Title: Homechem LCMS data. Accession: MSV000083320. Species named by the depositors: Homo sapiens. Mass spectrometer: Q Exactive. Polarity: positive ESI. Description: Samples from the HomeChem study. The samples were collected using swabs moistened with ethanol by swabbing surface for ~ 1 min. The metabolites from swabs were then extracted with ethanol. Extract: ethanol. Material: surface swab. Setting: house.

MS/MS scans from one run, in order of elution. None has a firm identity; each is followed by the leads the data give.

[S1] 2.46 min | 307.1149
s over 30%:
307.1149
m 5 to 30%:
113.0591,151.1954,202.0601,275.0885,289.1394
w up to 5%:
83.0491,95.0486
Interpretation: Neutral losses: CH4O to 275.0885. Peaks explained: 275.0885 C13H16NaO5+, 113.0591 C6H9O2+, 95.0486 C6H7O+, 83.0491 C5H7O+. Likely formula C14H20O6 ([M+Na]+, ion C14H20NaO6+). Confidence 0.79.

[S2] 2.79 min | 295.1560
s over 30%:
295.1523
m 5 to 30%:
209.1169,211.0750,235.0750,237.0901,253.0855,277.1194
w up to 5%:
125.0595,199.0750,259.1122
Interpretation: No confident formula. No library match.

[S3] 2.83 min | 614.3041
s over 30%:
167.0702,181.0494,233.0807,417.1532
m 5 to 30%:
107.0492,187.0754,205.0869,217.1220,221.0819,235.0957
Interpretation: Likely formula C26H44O15 ([M+NH4]+, ion C26H48NO15+). This scan alone may not settle the call. Confidence 0.79.

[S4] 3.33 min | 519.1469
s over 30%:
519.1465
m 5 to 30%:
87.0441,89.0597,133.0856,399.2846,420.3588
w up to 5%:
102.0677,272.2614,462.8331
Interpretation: Peaks explained: 133.0856 C6H13O3+, 89.0597 C4H9O2+, 87.0441 C4H7O2+. Best ion formula, uncertain: C23H28NaO12+. Confidence 0.63.

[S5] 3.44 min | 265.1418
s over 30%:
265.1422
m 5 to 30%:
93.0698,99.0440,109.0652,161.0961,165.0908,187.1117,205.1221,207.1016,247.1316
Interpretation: Neutral losses: H2O to 247.1316. Main product ions: 205.1221 C13H17O2+, 187.1117 C13H15O+, 165.0908 C10H13O2+. Composition C15H21O4+; not identified further. Confidence 1.00.

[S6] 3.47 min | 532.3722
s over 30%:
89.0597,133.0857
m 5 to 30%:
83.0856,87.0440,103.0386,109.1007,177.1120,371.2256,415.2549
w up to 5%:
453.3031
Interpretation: Small ions: 133.0857 C6H13O3+, 89.0597 C4H9O2+, 83.0856 C6H11+. Possible markers: 133.0857 (polyethylene glycol unit), 89.0597 (polyethylene glycol unit). No confident formula. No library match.

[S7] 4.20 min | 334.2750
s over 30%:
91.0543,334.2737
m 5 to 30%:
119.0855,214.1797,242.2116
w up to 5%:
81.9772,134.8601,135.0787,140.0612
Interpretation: Main product ions: 242.2116 C14H28NO2+, 214.1797 C12H24NO2+, 119.0855 C9H11+, 91.0543 C7H7+. Likely formula C21H36NO2 ([M]+, ion C21H36NO2+). Confidence 0.83.
Candidates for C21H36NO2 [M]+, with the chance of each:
0.12 C[N+](C)(CCCCCCCCCCCC(=O)O)Cc1ccccc1 (in silico)
0.04 CCc1ccc(C[N+](C)(C)CCCCCCCCCC(=O)O)cc1 (in silico)
0.84 something else

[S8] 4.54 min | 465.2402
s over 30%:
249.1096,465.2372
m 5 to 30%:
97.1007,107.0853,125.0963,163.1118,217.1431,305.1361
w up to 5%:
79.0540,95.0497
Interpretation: Small ions: 125.0963 C8H13O+, 107.0853 C8H11+, 97.1007 C7H13+. No confident formula. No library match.

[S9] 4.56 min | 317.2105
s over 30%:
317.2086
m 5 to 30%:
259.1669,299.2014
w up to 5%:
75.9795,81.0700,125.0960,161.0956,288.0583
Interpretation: Small ions: 125.0960 C8H13O+, 81.0700 C6H9+. No confident formula. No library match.

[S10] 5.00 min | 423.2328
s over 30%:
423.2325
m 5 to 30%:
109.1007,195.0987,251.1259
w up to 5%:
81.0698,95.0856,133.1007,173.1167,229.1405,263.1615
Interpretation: Likely formula C21H36O7 ([M+Na]+, ion C21H36NaO7+). Confidence 0.79.

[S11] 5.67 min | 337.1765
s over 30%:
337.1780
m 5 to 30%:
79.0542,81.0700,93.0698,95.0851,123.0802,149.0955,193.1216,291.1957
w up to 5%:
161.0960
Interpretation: Likely formula C20H26O3 ([M+Na]+, ion C20H26NaO3+). This ion alone may not settle the call. Confidence 0.76.

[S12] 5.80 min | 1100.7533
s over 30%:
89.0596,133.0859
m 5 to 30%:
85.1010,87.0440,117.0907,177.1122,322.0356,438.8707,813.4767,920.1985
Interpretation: Small ions: 133.0859 C6H13O3+, 89.0596 C4H9O2+, 87.0440 C4H7O2+. Possible markers: 133.0859 (polyethylene glycol unit), 89.0596 (polyethylene glycol unit). No confident formula. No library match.

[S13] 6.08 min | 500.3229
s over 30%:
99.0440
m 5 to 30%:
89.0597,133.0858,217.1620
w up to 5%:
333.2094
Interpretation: Small ions: 133.0858 C6H13O3+, 99.0440 C5H7O2+, 89.0597 C4H9O2+. No confident formula. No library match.

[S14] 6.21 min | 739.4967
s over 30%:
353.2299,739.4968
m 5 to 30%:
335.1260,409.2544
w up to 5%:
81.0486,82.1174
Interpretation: Candidate ion formulas, none certain: C39H72NaO11+, score 0.11. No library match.

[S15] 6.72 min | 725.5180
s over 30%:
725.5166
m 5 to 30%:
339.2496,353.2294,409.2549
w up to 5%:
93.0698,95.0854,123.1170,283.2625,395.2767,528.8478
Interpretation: Small ions: 123.1170 C9H15+, 95.0854 C7H11+, 93.0698 C7H9+. Candidate ion formulas, none certain: C39H74NaO10+, score 0.36. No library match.
